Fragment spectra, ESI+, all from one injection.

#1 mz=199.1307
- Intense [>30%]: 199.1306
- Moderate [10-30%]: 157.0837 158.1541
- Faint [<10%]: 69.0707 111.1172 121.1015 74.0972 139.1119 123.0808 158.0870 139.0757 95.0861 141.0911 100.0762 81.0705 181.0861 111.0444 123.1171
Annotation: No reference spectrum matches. Formula: undetermined. Small ions: 141.0911 C8H13O2+, 139.0757 C8H11O2+, 123.0808 C8H11O+. RT 67.0 min.

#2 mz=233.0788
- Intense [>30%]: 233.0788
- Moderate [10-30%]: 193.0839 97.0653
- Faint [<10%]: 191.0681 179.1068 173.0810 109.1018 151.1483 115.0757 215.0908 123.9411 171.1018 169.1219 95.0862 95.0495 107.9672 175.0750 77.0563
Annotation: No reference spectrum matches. Formula: undetermined. Small ions: 115.0757 C6H11O2+, 109.1018 C8H13+, 97.0653 C6H9O+, 95.0862 C7H11+, 95.0495 C6H7O+. RT 67.1 min.

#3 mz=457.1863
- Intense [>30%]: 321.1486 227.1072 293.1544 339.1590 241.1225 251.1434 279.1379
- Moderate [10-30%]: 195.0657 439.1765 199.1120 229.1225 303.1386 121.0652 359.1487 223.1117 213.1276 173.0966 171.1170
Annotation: Probably not a sample metabolite as such: calcium adduct ion, CaC16H35NO11+. RT 65.0 min.

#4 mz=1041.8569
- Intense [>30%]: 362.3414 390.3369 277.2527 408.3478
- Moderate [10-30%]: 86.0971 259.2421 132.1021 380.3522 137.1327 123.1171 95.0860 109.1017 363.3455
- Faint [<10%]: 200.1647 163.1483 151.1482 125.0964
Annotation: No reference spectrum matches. Formula: undetermined. Small ions: 163.1483 C12H19+, 137.1327 C10H17+, 132.1021 C6H14NO2+, 123.1171 C9H15+, 109.1017 C8H13+, 95.0860 C7H11+. RT 64.0 min.

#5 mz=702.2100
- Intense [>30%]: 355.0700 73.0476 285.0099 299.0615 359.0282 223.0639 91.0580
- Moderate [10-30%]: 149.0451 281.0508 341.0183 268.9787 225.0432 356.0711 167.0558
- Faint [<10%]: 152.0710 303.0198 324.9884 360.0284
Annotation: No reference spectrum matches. Formula: undetermined. Small ions: 152.0710 C8H10NO2+, 149.0451 C5H9O5+. RT 65.2 min.

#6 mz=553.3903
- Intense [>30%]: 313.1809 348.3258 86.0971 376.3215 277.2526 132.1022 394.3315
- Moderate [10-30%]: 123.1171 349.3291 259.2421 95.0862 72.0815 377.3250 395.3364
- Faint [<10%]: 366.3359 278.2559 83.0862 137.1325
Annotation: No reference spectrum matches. Formula: undetermined. Small ions: 137.1325 C10H17+, 132.1022 C6H14NO2+, 123.1171 C9H15+, 95.0862 C7H11+. RT 63.2 min.

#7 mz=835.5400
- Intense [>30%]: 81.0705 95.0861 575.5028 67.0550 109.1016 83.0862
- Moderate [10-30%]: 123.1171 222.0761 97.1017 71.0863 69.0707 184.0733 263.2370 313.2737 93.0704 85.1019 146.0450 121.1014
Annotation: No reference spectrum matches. Formula: undetermined. Small ions: 146.0450 C5H8NO4+, 123.1171 C9H15+, 121.1014 C9H13+, 109.1016 C8H13+, 97.1017 C7H13+, 95.0861 C7H11+, 93.0704 C7H9+, 83.0862 C6H11+. RT 67.4 min.

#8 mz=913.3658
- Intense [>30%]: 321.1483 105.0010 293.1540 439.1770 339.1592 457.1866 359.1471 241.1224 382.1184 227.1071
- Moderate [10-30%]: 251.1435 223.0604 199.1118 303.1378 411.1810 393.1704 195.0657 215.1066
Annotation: The ion at 457.1866 would be the monomer if this is a proton-bound dimer. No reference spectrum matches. Formula: undetermined. RT 67.0 min.

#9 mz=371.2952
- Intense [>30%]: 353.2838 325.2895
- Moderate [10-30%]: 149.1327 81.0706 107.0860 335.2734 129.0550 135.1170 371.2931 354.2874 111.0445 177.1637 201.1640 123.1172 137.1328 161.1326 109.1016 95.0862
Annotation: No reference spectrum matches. Formula: undetermined. Small ions: 161.1326 C12H17+, 149.1327 C11H17+, 137.1328 C10H17+, 135.1170 C10H15+, 129.0550 C6H9O3+, 123.1172 C9H15+, 111.0445 C6H7O2+, 109.1016 C8H13+, 107.0860 C8H11+, 95.0862 C7H11+. RT 63.2 min.

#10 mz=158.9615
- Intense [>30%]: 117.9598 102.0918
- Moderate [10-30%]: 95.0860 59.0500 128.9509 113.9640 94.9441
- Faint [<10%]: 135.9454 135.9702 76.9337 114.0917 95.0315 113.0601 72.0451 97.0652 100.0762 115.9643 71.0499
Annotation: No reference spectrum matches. Formula: undetermined. RT 67.9 min.

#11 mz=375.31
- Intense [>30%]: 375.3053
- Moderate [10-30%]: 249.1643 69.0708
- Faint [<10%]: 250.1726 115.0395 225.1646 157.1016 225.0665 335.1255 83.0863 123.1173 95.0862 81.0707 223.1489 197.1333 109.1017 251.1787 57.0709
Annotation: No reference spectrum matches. Formula: undetermined. Small ions: 157.1016 C12H13+, 123.1173 C9H15+, 115.0395 C5H7O3+, 109.1017 C8H13+. RT 63.4 min.

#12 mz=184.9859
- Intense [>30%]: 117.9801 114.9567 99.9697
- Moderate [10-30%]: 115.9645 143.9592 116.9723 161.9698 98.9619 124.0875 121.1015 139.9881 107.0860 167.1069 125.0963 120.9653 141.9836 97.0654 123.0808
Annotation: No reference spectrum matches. Formula: undetermined. RT 67.6 min.

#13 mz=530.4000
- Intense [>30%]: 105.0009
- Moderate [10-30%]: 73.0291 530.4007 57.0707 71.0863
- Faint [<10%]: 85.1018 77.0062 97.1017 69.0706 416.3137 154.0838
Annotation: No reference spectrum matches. Formula: undetermined. Small ions: 97.1017 C7H13+, 85.1018 C6H13+. RT 67.1 min.

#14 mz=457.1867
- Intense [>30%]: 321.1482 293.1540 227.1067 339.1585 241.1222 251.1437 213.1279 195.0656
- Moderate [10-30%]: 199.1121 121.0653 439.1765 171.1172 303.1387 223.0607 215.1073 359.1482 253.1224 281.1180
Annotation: Probably not a sample metabolite as such: calcium adduct ion, CaC16H35NO11+. RT 64.0 min.

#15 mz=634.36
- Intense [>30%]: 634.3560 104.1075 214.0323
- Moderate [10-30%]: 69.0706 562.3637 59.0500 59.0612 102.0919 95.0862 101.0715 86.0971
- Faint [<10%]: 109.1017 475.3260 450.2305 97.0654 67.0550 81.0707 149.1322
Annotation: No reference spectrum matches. Formula: undetermined. Small ions: 109.1017 C8H13+, 104.1075 C5H14NO+, 102.0919 C5H12NO+, 101.0715 C4H9N2O+, 97.0654 C6H9O+, 95.0862 C7H11+. Commonly read as 104.1075 (choline), though other structures fit. RT 67.1 min.

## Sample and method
Sample origin: Aspergillus terreus
MS platform: Q Exactive
Data set: FAC-MS A terreus
Repository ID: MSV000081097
